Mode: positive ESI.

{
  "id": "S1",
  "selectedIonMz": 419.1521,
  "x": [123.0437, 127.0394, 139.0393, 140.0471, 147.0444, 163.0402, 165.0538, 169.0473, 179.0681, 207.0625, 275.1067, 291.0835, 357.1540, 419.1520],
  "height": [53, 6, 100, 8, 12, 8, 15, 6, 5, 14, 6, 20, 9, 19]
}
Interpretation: Fragments with one fitting formula: 139.0393 C7H7O3+, 127.0394 C6H7O3+, 123.0437 C7H7O2+. Formula: undetermined. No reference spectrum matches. Observed at 2.5 min.

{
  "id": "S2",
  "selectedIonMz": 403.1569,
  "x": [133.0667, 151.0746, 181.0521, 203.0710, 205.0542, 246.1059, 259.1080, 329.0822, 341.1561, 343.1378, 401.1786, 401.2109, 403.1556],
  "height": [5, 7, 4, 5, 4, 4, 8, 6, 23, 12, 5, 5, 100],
  "label": ["", "C9H11O2+", "", "", "", "", "", "C12H18NaO9+ (loss of C4H10O)", "C15H26NaO7+ (loss of CH2O3)", "C16H23O8+ (loss of H5NaO2)", "", "", "C16H28NaO10+ precursor"]
}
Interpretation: Best ion formula, uncertain: C16H28NaO10+. Observed at 3.7 min.

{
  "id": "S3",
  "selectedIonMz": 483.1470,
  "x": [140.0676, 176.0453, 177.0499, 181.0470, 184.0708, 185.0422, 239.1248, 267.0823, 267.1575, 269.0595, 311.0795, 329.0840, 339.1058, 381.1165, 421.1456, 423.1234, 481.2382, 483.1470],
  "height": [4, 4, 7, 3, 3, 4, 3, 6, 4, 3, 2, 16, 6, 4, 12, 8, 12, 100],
  "label": ["", "C10H8O3+•", "", "C7H10NaO4+", "", "C6H10NaO5+", "C11H20NaO4+", "C11H16NaO6+", "C15H23O4+", "", "", "C12H18NaO9+", "", "", "C19H26NaO9+ (loss of CH2O3)", "C18H24NaO10+ (loss of C2H4O2)", "", "C20H28NaO12+ precursor"]
}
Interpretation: C20H28NaO12+; most likely C20H28O12 as [M+Na]+. No structure assigned. Likely class: Saccharolipids. Observed at 3.8 min.
Candidates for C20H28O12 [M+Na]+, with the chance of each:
- COc1ccc(OC2OC(COC(=O)CC(C)(O)CC(=O)O)C(O)C(O)C2O)cc1OC 0.18
- not listed 0.82

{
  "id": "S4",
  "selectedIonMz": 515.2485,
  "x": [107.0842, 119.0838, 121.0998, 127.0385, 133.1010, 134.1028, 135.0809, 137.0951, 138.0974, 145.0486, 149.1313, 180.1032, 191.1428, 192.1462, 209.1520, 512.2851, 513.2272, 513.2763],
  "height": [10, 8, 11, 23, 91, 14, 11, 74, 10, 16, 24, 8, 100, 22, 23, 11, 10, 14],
  "label": ["", "", "", "C6H7O3+", "C10H13+", "", "C9H11O+", "C9H13O+", "", "C6H9O4+", "C11H17+", "", "C13H19O+", "", "C13H21O2+", "", "", ""]
}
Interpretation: C25H39O11+; most likely C25H38O11 as [M+H]+. No structure assigned. Observed at 4.4 min.
Candidates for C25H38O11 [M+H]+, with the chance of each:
- CC1=CC(=O)CC(C)(C)C1C=CC(C)OC1OC(COC(=O)CC(C)(O)CC(=O)O)C(O)C(O)C1O (in silico) 0.09
- CC1=CC(=O)CC(C)(C)C1C=CC(C)OC1OC(CO)C(O)C(OC(=O)CC(C)(O)CC(=O)O)C1O (in silico) 0.07
- not listed 0.84

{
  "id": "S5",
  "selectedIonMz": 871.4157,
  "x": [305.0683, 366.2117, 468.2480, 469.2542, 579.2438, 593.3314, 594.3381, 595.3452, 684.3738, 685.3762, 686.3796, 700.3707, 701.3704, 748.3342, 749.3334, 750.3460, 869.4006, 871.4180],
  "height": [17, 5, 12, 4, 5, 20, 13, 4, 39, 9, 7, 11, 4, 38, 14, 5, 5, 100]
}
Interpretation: Formula: undetermined. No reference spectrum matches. Observed at 4.9 min.

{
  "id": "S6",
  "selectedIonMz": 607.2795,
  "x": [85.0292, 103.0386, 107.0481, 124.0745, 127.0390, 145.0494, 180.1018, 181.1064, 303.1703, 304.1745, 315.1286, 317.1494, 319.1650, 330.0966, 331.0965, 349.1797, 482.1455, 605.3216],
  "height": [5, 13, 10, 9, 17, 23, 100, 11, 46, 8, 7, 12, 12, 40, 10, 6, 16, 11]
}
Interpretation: Fragments with one fitting formula: 127.0390 C6H7O3+, 103.0386 C4H7O3+. Formula: undetermined. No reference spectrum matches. Observed at 5.0 min.

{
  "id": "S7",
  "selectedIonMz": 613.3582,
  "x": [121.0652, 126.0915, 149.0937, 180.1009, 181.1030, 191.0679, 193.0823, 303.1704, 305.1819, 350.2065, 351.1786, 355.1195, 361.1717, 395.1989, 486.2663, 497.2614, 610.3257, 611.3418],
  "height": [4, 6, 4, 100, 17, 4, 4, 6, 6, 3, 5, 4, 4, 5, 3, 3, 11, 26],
  "label": ["", "C7H12NO+", "", "C10H14NO2+", "", "", "", "C17H23N2O3+", "C12H25N4O5+", "", "C19H27O6+", "", "", "", "", "", "", ""]
}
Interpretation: Best ion formula, uncertain: C33H49N4O7+. Likely class: Tetrapyrroles and derivatives. Observed at 5.2 min.

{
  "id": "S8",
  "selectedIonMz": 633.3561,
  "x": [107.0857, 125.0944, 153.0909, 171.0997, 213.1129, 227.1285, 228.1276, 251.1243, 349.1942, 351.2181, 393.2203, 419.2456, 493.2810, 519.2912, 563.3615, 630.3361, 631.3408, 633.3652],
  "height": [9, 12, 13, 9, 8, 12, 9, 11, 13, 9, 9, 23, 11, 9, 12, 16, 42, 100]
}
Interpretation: Fragments with one fitting formula: 107.0857 C8H11+. Formula: undetermined. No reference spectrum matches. Observed at 6.0 min.

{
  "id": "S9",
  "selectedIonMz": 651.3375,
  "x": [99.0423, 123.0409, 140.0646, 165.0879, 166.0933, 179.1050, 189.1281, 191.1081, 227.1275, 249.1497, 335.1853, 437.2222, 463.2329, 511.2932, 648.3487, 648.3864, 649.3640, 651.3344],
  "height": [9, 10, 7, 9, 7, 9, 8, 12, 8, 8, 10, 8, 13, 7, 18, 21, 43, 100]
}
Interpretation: Formula: undetermined. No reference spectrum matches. Observed at 6.7 min.

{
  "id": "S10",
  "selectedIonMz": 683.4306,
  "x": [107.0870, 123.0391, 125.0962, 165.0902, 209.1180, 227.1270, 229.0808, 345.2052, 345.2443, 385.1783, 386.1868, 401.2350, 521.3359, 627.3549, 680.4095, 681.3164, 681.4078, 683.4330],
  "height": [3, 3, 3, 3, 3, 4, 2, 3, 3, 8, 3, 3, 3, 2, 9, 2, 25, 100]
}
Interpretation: Fragments with one fitting formula: 125.0962 C8H13O+. Formula: undetermined. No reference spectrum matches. Observed at 7.7 min.

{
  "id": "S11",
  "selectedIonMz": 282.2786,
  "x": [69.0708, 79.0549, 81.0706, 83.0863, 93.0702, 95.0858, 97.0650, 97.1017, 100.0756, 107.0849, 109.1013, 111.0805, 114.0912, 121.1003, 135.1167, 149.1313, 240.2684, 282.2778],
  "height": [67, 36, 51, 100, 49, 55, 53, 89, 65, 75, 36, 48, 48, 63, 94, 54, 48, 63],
  "label": ["", "C6H7+", "C6H9+", "C6H11+", "C7H9+", "C7H11+", "C6H9O+", "C7H13+", "C5H10NO+", "C8H11+", "C8H13+", "C7H11O+", "C6H12NO+", "C9H13+", "C10H15+", "C11H17+", "C16H34N+ (loss of C2H2O)", "C18H36NO+ precursor"]
}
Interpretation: A weak lead: FA 18:1 amide, C18H35NO, [M+H]+. Observed at 8.5 min.

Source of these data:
Organism or sample type: Homo sapiens
Mass spectrometer: maXis
Study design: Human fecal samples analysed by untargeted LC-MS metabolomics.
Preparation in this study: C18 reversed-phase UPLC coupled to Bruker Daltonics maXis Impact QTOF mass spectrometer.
Run details: method: C18 reversed-phase UPLC, Bruker maXis Impact QTOF; material: feces
Study: ONR - Human- QTOF
Tags: human, fecal
Accession: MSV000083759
